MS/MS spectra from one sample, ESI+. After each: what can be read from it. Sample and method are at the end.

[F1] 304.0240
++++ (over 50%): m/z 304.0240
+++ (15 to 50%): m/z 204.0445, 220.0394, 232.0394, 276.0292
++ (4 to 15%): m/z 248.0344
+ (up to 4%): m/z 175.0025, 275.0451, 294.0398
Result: Likely metal adduct ion. Eluted at 45.5 min.

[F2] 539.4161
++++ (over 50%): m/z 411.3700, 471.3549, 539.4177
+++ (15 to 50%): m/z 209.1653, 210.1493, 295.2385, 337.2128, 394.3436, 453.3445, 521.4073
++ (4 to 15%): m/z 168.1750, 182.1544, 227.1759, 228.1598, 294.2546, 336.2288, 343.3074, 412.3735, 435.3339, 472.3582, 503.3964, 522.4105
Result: No confident formula. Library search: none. Eluted at 45.6 min.

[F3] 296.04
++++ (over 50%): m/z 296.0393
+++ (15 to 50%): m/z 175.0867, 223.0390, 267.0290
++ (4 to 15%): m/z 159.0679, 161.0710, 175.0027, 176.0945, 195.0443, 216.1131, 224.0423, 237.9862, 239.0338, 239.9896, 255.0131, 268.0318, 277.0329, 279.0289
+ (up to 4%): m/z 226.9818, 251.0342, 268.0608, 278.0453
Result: Likely calcium adduct ion: CaC12H16O4S+. Eluted at 45.9 min.

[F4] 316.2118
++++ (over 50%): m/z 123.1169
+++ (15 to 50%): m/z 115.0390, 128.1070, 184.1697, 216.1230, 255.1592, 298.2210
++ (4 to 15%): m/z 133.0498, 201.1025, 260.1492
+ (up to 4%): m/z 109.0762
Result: No confident formula. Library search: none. Eluted at 46.0 min.

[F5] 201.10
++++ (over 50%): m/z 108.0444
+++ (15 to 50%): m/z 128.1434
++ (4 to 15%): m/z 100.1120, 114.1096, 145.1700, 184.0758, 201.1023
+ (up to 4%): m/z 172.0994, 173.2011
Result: No confident formula. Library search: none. Eluted at 46.1 min.

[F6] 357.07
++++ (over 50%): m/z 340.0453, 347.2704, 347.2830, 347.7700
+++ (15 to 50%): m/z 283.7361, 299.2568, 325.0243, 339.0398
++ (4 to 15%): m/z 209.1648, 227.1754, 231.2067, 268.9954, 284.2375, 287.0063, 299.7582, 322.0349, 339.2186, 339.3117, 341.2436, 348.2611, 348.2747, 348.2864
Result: No confident formula. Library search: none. Eluted at 46.2 min.

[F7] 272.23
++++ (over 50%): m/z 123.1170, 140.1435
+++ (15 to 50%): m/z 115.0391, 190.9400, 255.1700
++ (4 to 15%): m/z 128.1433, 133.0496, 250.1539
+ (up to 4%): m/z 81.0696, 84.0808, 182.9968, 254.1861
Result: No confident formula. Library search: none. Eluted at 46.2 min.

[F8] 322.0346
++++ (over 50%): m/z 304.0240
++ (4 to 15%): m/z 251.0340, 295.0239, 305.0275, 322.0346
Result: No confident formula. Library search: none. Eluted at 46.2 min.

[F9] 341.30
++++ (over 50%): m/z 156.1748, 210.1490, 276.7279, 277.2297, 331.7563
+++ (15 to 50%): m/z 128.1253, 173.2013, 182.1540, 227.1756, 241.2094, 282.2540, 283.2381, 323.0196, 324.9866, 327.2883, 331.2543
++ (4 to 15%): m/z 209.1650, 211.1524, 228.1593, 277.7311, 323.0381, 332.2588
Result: No confident formula. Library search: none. Eluted at 46.3 min.

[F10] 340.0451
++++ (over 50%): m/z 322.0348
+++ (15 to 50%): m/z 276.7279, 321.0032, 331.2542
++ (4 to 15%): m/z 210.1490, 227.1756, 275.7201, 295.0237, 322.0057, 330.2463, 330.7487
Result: No confident formula. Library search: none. Eluted at 46.3 min.

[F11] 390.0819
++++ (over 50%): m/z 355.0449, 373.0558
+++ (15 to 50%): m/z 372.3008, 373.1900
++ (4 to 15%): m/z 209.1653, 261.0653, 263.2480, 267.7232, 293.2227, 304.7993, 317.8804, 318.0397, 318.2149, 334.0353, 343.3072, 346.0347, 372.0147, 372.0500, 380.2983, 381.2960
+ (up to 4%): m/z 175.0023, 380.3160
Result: No confident formula. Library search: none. Eluted at 46.4 min.

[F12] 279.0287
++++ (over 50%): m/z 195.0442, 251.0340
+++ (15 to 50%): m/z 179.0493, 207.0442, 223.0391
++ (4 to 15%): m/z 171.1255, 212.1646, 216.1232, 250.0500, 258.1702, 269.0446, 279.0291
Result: No confident formula. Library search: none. Eluted at 46.5 min.

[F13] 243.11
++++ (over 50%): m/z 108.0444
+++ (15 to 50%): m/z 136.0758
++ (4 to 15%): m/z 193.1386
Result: No confident formula. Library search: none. Eluted at 46.5 min.

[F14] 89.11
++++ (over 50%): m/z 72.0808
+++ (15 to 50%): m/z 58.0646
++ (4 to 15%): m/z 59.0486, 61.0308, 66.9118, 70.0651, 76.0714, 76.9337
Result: No confident formula. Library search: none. Eluted at 46.6 min.

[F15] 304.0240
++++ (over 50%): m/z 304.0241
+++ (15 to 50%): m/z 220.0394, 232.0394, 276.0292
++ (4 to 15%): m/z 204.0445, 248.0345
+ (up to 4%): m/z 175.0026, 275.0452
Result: Likely metal adduct ion. Eluted at 46.6 min.

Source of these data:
Source given for the study: environmental samples
MS platform: LTQ Orbitrap Velos Pro
Setting: East Elk stream
Microcosm type: biotic
Material: stream water
Time: day 0
Treatment: DBNPA biocide
Health: hydraulic fracturing unimpacted
Project: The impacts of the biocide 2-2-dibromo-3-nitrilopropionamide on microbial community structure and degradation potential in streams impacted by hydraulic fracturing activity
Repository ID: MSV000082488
